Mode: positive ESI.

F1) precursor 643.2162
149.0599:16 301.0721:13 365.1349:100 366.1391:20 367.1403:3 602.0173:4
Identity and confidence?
Candidate ion formulas, none certain: C36H35O11+ 0.11. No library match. Elutes at 161 s.

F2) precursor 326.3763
186.2213:18[C12H28N+] 215.0276:5 326.3787:100[C22H48N+ (precursor)]
Which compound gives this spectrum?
[M]+ of C22H48N; a weak lead is Didecyl-dimethylammonium, CCCCCCCCCC[N+](C)(C)CCCCCCCCCC or something close to it. Likely class: Organonitrogen compounds. This scan alone may not settle the call. Elutes at 473 s.
Possible structures for C22H48N [M]+ (probability): Didecyl-dimethylammonium, CCCCCCCCCC[N+](C)(C)CCCCCCCCCC, p=0.67; other, p=0.33

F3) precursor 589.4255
177.1286:8[C12H17O+] 337.1051:5 411.3632:23 558.0154:10 589.4302:100[C30H62NaO9+ (precursor)]
Which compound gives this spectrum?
Ion formula probably C30H62NaO9+. This ion alone may not settle the call. Elutes at 480 s.

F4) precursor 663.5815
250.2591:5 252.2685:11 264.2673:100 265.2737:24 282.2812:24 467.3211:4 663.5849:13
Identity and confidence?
Candidate ion formulas, none certain: C44H75N2O2+ 0.12. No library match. Elutes at 702 s.

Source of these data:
Mass spectrometer: maXis
Sample: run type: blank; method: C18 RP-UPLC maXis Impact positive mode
